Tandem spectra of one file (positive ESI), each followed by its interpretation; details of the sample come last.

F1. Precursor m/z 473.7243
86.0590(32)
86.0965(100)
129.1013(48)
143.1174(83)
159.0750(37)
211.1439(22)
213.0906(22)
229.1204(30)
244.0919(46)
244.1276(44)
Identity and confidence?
By mass alone: 86.0965 C5H12N+. Often a marker: 86.0965 (leucine or isoleucine immonium); isomers are possible. Retention time: 80 s.

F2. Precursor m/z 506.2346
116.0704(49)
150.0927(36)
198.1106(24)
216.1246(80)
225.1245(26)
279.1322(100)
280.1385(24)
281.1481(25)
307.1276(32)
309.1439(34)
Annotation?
Likely formula C21H35N3O11 ([M+H]+, ion C21H36N3O11+). Estimated probability 0.71. Retention time: 81 s.
Peak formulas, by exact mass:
309.1439: C15H21N2O5+
281.1481: C14H21N2O4+
279.1322: C14H19N2O4+
225.1245: C11H17N2O3+
216.1246: C13H16N2O+•
116.0704: C5H10NO2+
Candidates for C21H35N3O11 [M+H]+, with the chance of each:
CC(C)C(NCC(=O)C(O)C(O)C(O)CO)C(=O)NC(CCC(=O)O)C(=O)N1CCCC1C(=O)O (in silico), p=0.13
none of these, p=0.87

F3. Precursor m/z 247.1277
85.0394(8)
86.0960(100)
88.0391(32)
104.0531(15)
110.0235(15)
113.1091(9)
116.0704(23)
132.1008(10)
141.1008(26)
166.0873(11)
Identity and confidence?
Tentatively aspartylleucine, CC(C)CC(NC(=O)C(N)CC(=O)O)C(=O)O or a related isomer (C10H18N2O5, [M+H]+). Estimated probability 0.56. Retention time: 82 s.
Peak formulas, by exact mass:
116.0704: C5H10NO2+
110.0235: C5H4NO2+
88.0391: C3H6NO2+
86.0960: C5H12N+
85.0394: C3H5N2O+
Candidates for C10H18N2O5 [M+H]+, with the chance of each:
aspartylleucine, CC(C)CC(NC(=O)C(N)CC(=O)O)C(=O)O, p=0.56
Asp-Ile, CCC(C)C(NC(=O)C(N)CC(=O)O)C(=O)O, p=0.04
none of these, p=0.40

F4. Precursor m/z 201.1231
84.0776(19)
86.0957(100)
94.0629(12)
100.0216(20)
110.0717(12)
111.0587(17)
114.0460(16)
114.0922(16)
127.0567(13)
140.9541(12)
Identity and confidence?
Ion formula probably C9H17N2O3+. Estimated probability 0.79. Retention time: 83 s.
Peak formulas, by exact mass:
114.0922: C6H12NO+ loss of C3H5NO2
114.0460: C9H6+•
86.0957: C5H12N+
Candidates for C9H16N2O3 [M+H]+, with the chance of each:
CC(C)CC1N=C(O)C(CO)N=C1O, p=0.15
none of these, p=0.85

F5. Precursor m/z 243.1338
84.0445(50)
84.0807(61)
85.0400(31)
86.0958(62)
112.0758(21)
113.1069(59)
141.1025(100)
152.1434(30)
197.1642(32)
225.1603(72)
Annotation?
Likely formula C11H18N2O4 ([M+H]+, ion C11H19N2O4+). Estimated probability 0.88. Retention time: 84 s.
Peak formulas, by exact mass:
152.1434: C10H18N+ loss of CHNO4
141.1025: C7H13N2O+
113.1069: C6H13N2+
112.0758: C6H10NO+
86.0958: C5H12N+
85.0400: C3H5N2O+
84.0807: C5H10N+
84.0445: C4H6NO+

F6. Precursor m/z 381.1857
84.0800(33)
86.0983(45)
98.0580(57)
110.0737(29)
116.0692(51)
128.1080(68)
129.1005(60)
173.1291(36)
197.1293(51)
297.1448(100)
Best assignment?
By mass alone: 84.0800 C5H10N+. Often a marker: 84.0800 (lysine or pipecolate immonium); isomers are possible. Retention time: 84 s.

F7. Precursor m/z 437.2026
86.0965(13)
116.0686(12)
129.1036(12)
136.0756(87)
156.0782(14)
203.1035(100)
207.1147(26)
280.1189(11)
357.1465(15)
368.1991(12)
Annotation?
Ion formula probably C20H29N4O7+. Estimated probability 0.56. Retention time: 85 s.
Peak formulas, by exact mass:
357.1465: C19H21N2O5+ loss of CH8N2O2
280.1189: C14H18NO5+
203.1035: C8H15N2O4+
136.0756: C8H10NO+
86.0965: C5H12N+

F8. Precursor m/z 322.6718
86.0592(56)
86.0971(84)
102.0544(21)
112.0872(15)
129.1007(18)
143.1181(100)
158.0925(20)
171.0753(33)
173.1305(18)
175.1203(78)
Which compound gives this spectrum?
By mass alone: 102.0544 C4H8NO2+, 86.0971 C5H12N+, 86.0592 C4H8NO+. Often a marker: 86.0971 (leucine or isoleucine immonium); isomers are possible. Retention time: 85 s.

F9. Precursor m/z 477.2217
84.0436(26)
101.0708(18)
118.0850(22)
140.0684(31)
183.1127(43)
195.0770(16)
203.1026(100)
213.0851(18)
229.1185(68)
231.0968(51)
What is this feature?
Ion formula probably C19H33N4O10+. A better scan would help confirm this. Estimated probability 0.60. Retention time: 85 s.
Peak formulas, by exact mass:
231.0968: C9H15N2O5+
229.1185: C10H17N2O4+
203.1026: C8H15N2O4+
195.0770: C9H11N2O3+
183.1127: C9H15N2O2+
140.0684: C5H8N4O+•
101.0708: C4H9N2O+
84.0436: C4H6NO+

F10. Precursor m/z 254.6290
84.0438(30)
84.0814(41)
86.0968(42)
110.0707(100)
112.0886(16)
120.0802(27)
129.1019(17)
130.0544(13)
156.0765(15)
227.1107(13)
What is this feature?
No confident match or formula. Retention time: 86 s.

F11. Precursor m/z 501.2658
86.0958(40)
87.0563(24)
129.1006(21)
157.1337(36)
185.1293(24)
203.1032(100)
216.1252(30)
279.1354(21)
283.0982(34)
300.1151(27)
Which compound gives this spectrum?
Likely formula C21H36N6O8 ([M+H]+, ion C21H37N6O8+). A better scan would help confirm this. Estimated probability 0.92. Retention time: 86 s.
Peak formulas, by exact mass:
300.1151: C7H18N5O8+
283.0982: C6H15N6O7+
279.1354: C14H19N2O4+
216.1252: C11H14N5+
185.1293: C9H17N2O2+
157.1337: C8H17N2O+
86.0958: C5H12N+

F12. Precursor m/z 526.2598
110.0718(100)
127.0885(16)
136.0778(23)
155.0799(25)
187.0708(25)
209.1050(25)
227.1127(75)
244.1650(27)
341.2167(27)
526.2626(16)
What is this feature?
Likely formula C22H35N7O8 ([M+H]+, ion C22H36N7O8+). A better scan would help confirm this. Estimated probability 0.79. Retention time: 86 s.
Peak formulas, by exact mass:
526.2626: precursor
244.1650: C11H22N3O3+
209.1050: C11H15NO3+•
187.0708: C7H11N2O4+
155.0799: C5H9N5O+•
110.0718: C5H8N3+
Candidates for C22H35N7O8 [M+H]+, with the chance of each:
CCC(C)C(NC(=O)CNC(=O)C(N)CCC(=O)O)C(=O)NC(Cc1cnc[nH]1)C(=O)NC(C)C(=O)O (in silico), p=0.10
CC(C)CC(NC(=O)CNC(=O)C(N)CCC(=O)O)C(=O)NC(Cc1cnc[nH]1)C(=O)NC(C)C(=O)O, p=0.06
none of these, p=0.84

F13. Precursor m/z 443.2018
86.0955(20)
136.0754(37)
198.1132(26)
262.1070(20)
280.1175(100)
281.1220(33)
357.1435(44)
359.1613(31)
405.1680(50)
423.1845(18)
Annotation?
Ion formula probably C20H31N2O9+. A better scan would help confirm this. Estimated probability 0.70. Retention time: 86 s.
Peak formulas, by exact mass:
359.1613: C19H23N2O5+ loss of CH8O4
357.1435: C19H21N2O5+ loss of CH10O4
280.1175: C14H18NO5+
262.1070: C14H16NO4+
198.1132: C10H16NO3+
136.0754: C8H10NO+
86.0955: C5H12N+

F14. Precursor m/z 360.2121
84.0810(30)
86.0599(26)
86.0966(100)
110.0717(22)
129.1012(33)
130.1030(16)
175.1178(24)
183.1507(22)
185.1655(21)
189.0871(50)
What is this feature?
Likely formula C16H29N3O6 ([M+H]+, ion C16H30N3O6+). A better scan would help confirm this. Estimated probability 0.71. Retention time: 88 s.
Peak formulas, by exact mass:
189.0871: C7H13N2O4+
185.1655: C10H21N2O+
110.0717: C5H8N3+
86.0966: C5H12N+
86.0599: C4H8NO+
84.0810: C5H10N+
Candidates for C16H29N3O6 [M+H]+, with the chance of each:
Leu-Val-Glu, CC(C)CC(N)C(=O)NC(C(=O)NC(CCC(=O)O)C(=O)O)C(C)C, p=0.12
Ile-Val-Glu, CCC(C)C(N)C(=O)NC(C(=O)NC(CCC(=O)O)C(=O)O)C(C)C, p=0.10
Leu-Glu-Val, CC(C)CC(N)C(=O)NC(CCC(=O)O)C(=O)NC(C(=O)O)C(C)C, p=0.09
Ile-Glu-Val, CCC(C)C(N)C(=O)NC(CCC(=O)O)C(=O)NC(C(=O)O)C(C)C, p=0.06
none of these, p=0.63

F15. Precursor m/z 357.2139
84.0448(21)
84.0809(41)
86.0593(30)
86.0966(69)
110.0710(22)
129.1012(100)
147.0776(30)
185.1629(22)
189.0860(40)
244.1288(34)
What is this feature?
Tentatively Ile-Pro-Gln, CCC(C)C(N)C(=O)N1CCCC1C(=O)NC(CCC(N)=O)C(=O)O or a related isomer (C16H28N4O5, [M+H]+). A better scan would help confirm this. Estimated probability 0.52. Retention time: 88 s.
Peak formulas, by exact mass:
244.1288: C10H18N3O4+
189.0860: C7H13N2O4+
129.1012: C6H13N2O+
110.0710: C5H8N3+
86.0966: C5H12N+
86.0593: C4H8NO+
84.0809: C5H10N+
84.0448: C4H6NO+
Candidates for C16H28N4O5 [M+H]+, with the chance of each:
Ile-Pro-Gln, CCC(C)C(N)C(=O)N1CCCC1C(=O)NC(CCC(N)=O)C(=O)O, p=0.35
Leu-Pro-Gln, CC(C)CC(N)C(=O)N1CCCC1C(=O)NC(CCC(N)=O)C(=O)O, p=0.18
none of these, p=0.47

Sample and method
Source given for the study: multiple bacteria species
Instrument: maXis
This injection: time: 72 h anaerobic incubation; material: bacterial culture; medium: reinforced clostridial medium with bile salts; extract: methanol; strain: Coprobacillus sp. 8_2_54BFAA; method: polar C18 reverse phase, positive ESI, maXis Q-ToF
Dataset: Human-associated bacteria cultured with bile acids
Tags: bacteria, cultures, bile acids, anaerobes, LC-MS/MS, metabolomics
